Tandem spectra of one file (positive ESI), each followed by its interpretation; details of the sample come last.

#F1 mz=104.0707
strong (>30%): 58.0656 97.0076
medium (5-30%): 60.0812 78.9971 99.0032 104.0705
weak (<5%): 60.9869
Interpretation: Ion C4H10NO2+, likely [M+H]+ of C4H9NO2; structure open. It comes off at 0.5 min.

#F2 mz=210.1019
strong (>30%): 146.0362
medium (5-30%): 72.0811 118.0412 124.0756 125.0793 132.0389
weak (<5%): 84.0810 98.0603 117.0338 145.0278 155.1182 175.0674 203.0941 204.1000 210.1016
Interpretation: Small ions: 72.0811 C4H10N+. No formula scored well. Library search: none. It comes off at 2.6 min.

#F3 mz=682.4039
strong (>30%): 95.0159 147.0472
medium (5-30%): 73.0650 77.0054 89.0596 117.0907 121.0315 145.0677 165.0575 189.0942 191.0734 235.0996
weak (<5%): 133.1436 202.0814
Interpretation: Small ions: 117.0907 C6H13O2+, 89.0596 C4H9O2+, 73.0650 C4H9O+. No formula scored well. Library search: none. It comes off at 3.3 min.

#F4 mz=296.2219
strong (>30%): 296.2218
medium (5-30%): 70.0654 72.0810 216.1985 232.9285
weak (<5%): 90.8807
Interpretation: Ion C17H30NO3+, likely [M+H]+ of C17H29NO3; structure open. (p = 0.82). It comes off at 3.3 min.
Assigned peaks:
70.0654: C4H8N+
72.0810: C4H10N+
296.2218: C17H30NO3+ (precursor)
Structure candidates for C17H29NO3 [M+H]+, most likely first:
2-butoxy-N-[2-(2-propoxyphenoxy)ethyl]ethanamine, CCCCOCCNCCOc1ccccc1OCCC, p=4%
C=CCOC(=O)C(=CC)OC1CC(C)(C)N(C)C(C)(C)C1, p=3%
other, p=93%

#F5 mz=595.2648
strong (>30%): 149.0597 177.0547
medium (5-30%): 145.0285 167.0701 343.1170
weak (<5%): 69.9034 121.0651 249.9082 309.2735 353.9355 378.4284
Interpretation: Best ion formula, uncertain: C32H39N2O9+. (p = 0.74). It comes off at 3.5 min.
Assigned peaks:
121.0651: C8H9O+
145.0285: C9H5O2+
149.0597: C9H9O2+
167.0701: C9H11O3+
177.0547: C10H9O3+
343.1170: C19H19O6+

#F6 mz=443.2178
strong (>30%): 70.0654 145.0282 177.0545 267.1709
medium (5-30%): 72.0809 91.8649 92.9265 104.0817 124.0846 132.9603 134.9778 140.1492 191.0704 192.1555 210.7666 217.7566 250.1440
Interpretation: Formula candidates: C24H31N2O6+ 0.63. If right, neutral C24H30N2O6, [M+H]+. If C24H31N2O6+: assigned ions: 267.1709 C14H23N2O3+, 250.1440 C14H20NO3+, 191.0704 C11H11O3+, 177.0545 C10H9O3+, 145.0282 C9H5O2+, 72.0809 C4H10N+, 70.0654 C4H8N+. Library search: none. It comes off at 3.5 min.

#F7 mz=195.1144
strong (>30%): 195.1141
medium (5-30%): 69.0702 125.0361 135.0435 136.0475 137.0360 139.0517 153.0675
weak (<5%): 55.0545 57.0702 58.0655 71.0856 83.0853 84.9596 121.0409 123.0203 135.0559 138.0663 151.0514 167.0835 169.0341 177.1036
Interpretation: [M+H]+ of C8H19O3P; a weak lead is Octylphosphonic acid, CCCCCCCCP(=O)(O)O or something close to it. Class: Organic phosphonic acids and derivatives. (p = 0.56). It comes off at 4.1 min.
Assigned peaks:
55.0545: C4H7+
57.0702: C4H9+
69.0702: C5H9+
71.0856: C5H11+
83.0853: C6H11+
123.0203: C3H8O3P+ (C5H12 lost)
125.0361: C3H10O3P+ (C5H10 lost)
137.0360: C4H10O3P+ (C4H10 lost)
139.0517: C4H12O3P+ (C4H8 lost)
151.0514: C5H12O3P+ (C3H8 lost)
153.0675: C5H14O3P+ (C3H6 lost)
167.0835: C6H16O3P+ (C2H4 lost)
195.1141: C8H20O3P+ (precursor)
Structure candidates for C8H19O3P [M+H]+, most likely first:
Octylphosphonic acid, CCCCCCCCP(=O)(O)O, p=42%
other, p=58%

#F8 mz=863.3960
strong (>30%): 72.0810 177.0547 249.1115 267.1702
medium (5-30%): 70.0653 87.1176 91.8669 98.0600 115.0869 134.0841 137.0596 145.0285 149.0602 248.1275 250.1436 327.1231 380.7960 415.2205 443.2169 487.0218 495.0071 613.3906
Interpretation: Small ions: 115.0869 C5H11N2O+, 98.0600 C5H8NO+, 72.0810 C4H10N+, 70.0653 C4H8N+. No formula scored well. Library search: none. It comes off at 4.5 min.

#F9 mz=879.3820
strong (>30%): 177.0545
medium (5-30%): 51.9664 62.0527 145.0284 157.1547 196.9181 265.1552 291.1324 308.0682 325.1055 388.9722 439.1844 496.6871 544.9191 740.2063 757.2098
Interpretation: Ion C48H55N4O12+, likely [M+H]+ of C48H54N4O12; structure open. A better scan would help confirm this. (p = 0.82). It comes off at 4.5 min.
Assigned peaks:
145.0284: C9H5O2+
177.0545: C10H9O3+
265.1552: C14H21N2O3+
325.1055: C17H15N3O4+•
439.1844: C21H29NO9+•

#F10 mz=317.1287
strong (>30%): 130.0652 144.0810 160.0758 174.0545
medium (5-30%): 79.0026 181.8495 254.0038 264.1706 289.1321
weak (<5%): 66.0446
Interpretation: Ion C20H17N2O2+, likely [M+H]+ of C20H16N2O2; structure open. (p = 0.74). It comes off at 4.9 min.
Assigned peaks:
130.0652: C9H8N+
144.0810: C10H10N+
160.0758: C10H10NO+
174.0545: C10H8NO2+
Structure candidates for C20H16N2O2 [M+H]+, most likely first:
O=C(Cc1c[nH]c2ccccc12)OCc1ccc2ccccc2n1 (in silico), p=10%
2-(1H-indol-3-yl)ethyl quinoline-4-carboxylate, O=C(OCCc1c[nH]c2ccccc12)c1ccnc2ccccc12, p=6%
O=C(Cc1c[nH]c2ccccc12)OCc1cccc2cccnc12 (in silico), p=3%
other, p=81%

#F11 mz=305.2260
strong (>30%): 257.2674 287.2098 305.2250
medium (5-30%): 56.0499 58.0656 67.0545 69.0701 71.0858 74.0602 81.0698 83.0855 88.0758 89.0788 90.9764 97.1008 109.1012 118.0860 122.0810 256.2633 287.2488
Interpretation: Small ions: 118.0860 C5H12NO2+, 109.1012 C8H13+, 97.1008 C7H13+, 88.0758 C4H10NO+, 83.0855 C6H11+, 81.0698 C6H9+, 74.0602 C3H8NO+, 71.0858 C5H11+, 69.0701 C5H9+, 67.0545 C5H7+, 58.0656 C3H8N+, 56.0499 C3H6N+. No formula scored well. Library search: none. It comes off at 5.4 min.

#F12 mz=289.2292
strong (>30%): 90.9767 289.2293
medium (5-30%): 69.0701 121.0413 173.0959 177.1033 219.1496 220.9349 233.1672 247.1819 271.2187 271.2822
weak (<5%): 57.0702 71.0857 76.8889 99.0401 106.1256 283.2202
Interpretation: Precursor loses H2O to 271.2187, C4H8 to 233.1672. Small ions: 69.0701 C5H9+. No formula scored well. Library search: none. It comes off at 5.7 min.

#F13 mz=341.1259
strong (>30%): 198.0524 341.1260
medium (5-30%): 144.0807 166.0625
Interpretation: Small ions: 144.0807 C10H10N+. Formula candidates: C20H18N2NaO2+ 0.10. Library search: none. It comes off at 5.8 min.

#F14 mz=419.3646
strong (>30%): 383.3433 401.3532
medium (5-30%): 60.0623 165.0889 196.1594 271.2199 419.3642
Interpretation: Best ion formula, uncertain: C24H52O3P+. (p = 0.86). It comes off at 6.0 min.
Structure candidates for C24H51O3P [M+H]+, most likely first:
8-[bis(8-hydroxyoctyl)phosphanyl]octan-1-ol, OCCCCCCCCP(CCCCCCCCO)CCCCCCCCO, p=9%
2-[2-hydroxyethyl(icosyl)phosphoryl]ethanol, CCCCCCCCCCCCCCCCCCCCP(=O)(CCO)CCO, p=5%
1-[bis(1-hydroxyoctyl)phosphanyl]octan-1-ol, CCCCCCCC(O)P(C(O)CCCCCCC)C(O)CCCCCCC, p=5%
other, p=81%

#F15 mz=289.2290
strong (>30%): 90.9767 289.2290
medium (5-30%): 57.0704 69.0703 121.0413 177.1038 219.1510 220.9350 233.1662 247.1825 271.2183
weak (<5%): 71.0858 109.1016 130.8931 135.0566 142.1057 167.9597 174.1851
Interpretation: Precursor loses H2O to 271.2183, C3H6 to 247.1825, C4H8 to 233.1662. Small ions: 174.1851 C10H24NO+, 109.1016 C8H13+, 71.0858 C5H11+, 69.0703 C5H9+, 57.0704 C4H9+. No formula scored well. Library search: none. It comes off at 6.1 min.

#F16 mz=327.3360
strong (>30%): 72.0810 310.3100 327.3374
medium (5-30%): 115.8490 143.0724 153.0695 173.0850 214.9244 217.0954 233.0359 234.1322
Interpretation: [M+H]+ of C20H42N2O; a weak lead is palmitoylputrescine, CCCCCCCCCCCCCCCC(=O)NCCCCN or something close to it. (p = 0.56). It comes off at 6.3 min.
Assigned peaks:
72.0810: C4H10N+
310.3100: C20H40NO+ (NH3 lost)
327.3374: C20H43N2O+ (precursor)

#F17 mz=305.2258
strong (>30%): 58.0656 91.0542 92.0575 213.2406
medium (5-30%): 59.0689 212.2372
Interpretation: Small ions: 91.0542 C7H7+, 58.0656 C3H8N+. No formula scored well. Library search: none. It comes off at 6.3 min.

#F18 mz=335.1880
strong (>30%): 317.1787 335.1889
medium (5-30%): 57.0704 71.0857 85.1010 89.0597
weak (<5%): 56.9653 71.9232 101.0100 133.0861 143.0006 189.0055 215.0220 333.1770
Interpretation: Formula candidates: C16H31O5S+ 0.81. If right, neutral C16H30O5S, [M+H]+. If C16H31O5S+: assigned ions: 317.1787 C16H29O4S+, 143.0006 C2H7O5S+, 133.0861 C6H13O3+, 89.0597 C4H9O2+, 85.1010 C6H13+, 71.0857 C5H11+, 57.0704 C4H9+. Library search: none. It comes off at 6.3 min.

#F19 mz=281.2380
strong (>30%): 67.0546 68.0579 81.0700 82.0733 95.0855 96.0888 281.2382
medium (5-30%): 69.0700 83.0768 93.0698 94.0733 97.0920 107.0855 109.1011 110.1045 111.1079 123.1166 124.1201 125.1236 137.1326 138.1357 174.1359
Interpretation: Small ions: 81.0700 C6H9+, 69.0700 C5H9+, 67.0546 C5H7+. No formula scored well. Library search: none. It comes off at 6.4 min.

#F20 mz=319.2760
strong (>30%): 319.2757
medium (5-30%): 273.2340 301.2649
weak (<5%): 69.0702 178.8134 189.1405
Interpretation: Ion C18H40O2P+, likely [M+H]+ of C18H39O2P; structure open. (p = 0.75). It comes off at 6.6 min.
Structure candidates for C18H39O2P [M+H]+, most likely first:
6-dihexylphosphorylhexan-1-ol, CCCCCCP(=O)(CCCCCC)CCCCCCO, p=33%
2-[bis(2-ethylhexyl)phosphoryl]ethanol, CCCCC(CC)CP(=O)(CCO)CC(CC)CCCC, p=14%
2-[ethyl(tetradecyl)phosphoryl]ethanol, CCCCCCCCCCCCCCP(=O)(CC)CCO, p=12%
3-[[ethoxy(2-ethylhexyl)phosphoryl]methyl]heptane, CCCCC(CC)CP(=O)(CC(CC)CCCC)OCC, p=11%
3-[methyl(tetradecyl)phosphoryl]propan-1-ol, CCCCCCCCCCCCCCP(C)(=O)CCCO, p=9%
other, p=21%

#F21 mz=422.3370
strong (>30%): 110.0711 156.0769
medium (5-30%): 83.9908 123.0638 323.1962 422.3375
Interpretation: Likely 3-(1H-imidazol-5-yl)-2-(octadecanoylamino)propanoic acid, CCCCCCCCCCCCCCCCCC(=O)NC(Cc1cnc[nH]1)C(=O)O or a close isomer (C24H43N3O3, [M+H]+). Class: Carboxylic acids and derivatives. (p = 0.76). It comes off at 6.7 min.
Assigned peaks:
110.0711: C5H8N3+
156.0769: C6H10N3O2+
422.3375: C24H44N3O3+ (precursor)
Structure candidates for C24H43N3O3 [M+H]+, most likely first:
3-(1H-imidazol-5-yl)-2-(octadecanoylamino)propanoic acid, CCCCCCCCCCCCCCCCCC(=O)NC(Cc1cnc[nH]1)C(=O)O, p=24%
other, p=76%

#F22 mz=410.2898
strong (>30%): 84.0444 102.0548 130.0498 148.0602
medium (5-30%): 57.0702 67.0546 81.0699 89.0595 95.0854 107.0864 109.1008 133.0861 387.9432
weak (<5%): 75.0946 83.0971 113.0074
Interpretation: Ion C23H40NO5+, likely [M+H]+ of C23H39NO5; structure open. Class: Carboxylic acids and derivatives. (p = 0.96). It comes off at 6.8 min.
Assigned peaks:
57.0702: C4H9+
67.0546: C5H7+
81.0699: C6H9+
84.0444: C4H6NO+
95.0854: C7H11+
102.0548: C4H8NO2+
107.0864: C8H11+
109.1008: C8H13+
130.0498: C5H8NO3+
148.0602: C5H10NO4+

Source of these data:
Source given for the study: environmental samples
MS platform: Q Exactive
Study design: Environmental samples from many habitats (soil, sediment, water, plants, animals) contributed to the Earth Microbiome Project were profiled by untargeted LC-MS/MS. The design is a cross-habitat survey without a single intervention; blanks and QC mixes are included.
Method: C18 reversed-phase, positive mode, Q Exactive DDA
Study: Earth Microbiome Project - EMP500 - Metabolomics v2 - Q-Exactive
